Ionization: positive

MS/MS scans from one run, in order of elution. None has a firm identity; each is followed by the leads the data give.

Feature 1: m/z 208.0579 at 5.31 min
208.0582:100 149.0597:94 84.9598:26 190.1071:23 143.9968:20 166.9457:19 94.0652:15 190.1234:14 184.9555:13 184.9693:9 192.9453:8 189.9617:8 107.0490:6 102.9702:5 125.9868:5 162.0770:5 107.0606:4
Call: Composition C8H11NNaO4+; not identified further. Another ion of the same compound would help confirm this.

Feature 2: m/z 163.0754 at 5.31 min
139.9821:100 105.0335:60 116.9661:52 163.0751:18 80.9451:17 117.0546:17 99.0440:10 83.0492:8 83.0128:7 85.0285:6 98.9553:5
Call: Composition C10H11O2+; not identified further. Possibly formed in the source. Some main peaks are unassigned, so the spectrum may be mixed.

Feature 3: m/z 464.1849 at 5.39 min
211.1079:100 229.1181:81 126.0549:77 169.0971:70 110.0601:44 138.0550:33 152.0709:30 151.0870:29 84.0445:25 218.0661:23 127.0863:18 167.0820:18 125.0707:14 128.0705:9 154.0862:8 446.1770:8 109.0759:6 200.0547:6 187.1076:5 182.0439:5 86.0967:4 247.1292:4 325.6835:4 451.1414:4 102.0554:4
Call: Ranked ion formulas (unconfirmed): C22H30N3O6S+ 0.54. Top candidate: [M+H]+ of C22H29N3O6S. If C22H30N3O6S+: main product ions: 446.1770 C22H28N3O5S+, 247.1292 C10H19N2O5+, 229.1181 C10H17N2O4+, 218.0661 C8H12NO6+, 211.1079 C10H15N2O3+, 200.0547 C8H10NO5+, 187.1076 C8H15N2O3+, 182.0439 C8H8NO4+, 169.0971 C8H13N2O2+, 167.0820 C8H11N2O2+, 154.0862 C8H12NO2+, 152.0709 C8H10NO2+, 151.0870 C8H11N2O+, 138.0550 C7H8NO2+, 128.0705 C6H10NO2+, 127.0863 C6H11N2O+, 126.0549 C6H8NO2+, 125.0707 C6H9N2O+, 110.0601 C6H8NO+, 109.0759 C6H9N2+, 102.0554 C4H8NO2+, 86.0967 C5H12N+, 84.0445 C4H6NO+. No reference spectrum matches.

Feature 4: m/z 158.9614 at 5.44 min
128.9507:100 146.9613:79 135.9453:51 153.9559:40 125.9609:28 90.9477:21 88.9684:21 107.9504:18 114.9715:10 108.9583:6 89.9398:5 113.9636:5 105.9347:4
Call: Reads as inorganic or metal-containing ion.

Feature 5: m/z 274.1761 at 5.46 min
211.1078:100[C10H15N2O3+ (loss of C2H9NO)] 169.0972:50[C8H13N2O2+] 110.0600:24[C6H8NO+] 151.0866:21 152.0707:18 127.0864:10[C6H11N2O+] 194.9403:8 212.9509:6 167.0813:6 109.0760:5[C6H9N2+] 125.0709:5[C6H9N2O+] 129.1023:5[C6H13N2O+] 82.0652:4[C5H8N+]
Call: Best ion formula, uncertain: C12H24N3O4+.

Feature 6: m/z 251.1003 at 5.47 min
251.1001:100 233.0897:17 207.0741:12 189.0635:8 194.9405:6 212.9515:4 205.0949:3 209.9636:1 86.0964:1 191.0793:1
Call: Mass differences fit H2O to 233.0897, CH2O2 to 205.0949. Small ions: 86.0964 C5H12N+. Ranked ion formulas (unconfirmed): C10H16N2NaO4+ 0.35. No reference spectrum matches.

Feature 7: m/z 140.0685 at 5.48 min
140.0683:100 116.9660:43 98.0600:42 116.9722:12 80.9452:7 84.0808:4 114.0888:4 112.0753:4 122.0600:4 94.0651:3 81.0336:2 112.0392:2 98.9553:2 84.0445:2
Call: Reads as inorganic or metal-containing ion. This scan alone may not settle the call.

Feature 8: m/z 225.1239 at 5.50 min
110.0600:100[C6H8NO+] 127.0865:80[C6H11N2O+ (loss of C5H6O2)] 169.0971:75[C8H13N2O2+ (loss of C3H4O)] 109.0760:57[C6H9N2+] 183.1129:39[C9H15N2O2+ (loss of C2H2O)] 166.0868:34[C9H12NO2+ (loss of C2H5NO)] 225.1265:31 165.1025:27[C9H13N2O+ (loss of C2H4O2)] 207.1384:26 151.0867:25[C8H11N2O+ (loss of C3H6O2)] 82.0654:25[C5H8N+] 156.9751:23 98.0600:20[C5H8NO+] 152.0705:19[C8H10NO2+ (loss of C3H7NO)] 149.0960:17[C10H13O+ (loss of CH4N2O2)] 207.1009:15 111.0803:10 81.0701:9[C6H9+] 95.0488:9[C6H7O+] 99.0439:9[C5H7O2+] 139.0860:9[C7H11N2O+ (loss of C4H6O2)] 107.0704:8[C4H11O3+] 83.0492:8[C5H7O+] 128.0702:8[C6H10NO2+ (loss of C5H7NO)] 126.0547:8[C6H8NO2+ (loss of C5H9NO)] 201.9738:8 109.0648:8[C7H9O+] 161.0961:7 109.1008:7[C8H13+] 119.0856:7[C9H11+] 127.0503:7[C5H7N2O2+ (loss of C6H10O)] 121.0652:7[C8H9O+] 123.0799:6[C8H11O+] 105.0697:6[C8H9+] 137.0593:6[C8H9O2+ (loss of C3H8N2O)] 189.1267:6
Call: Best ion formula, uncertain: C11H17N2O3+.
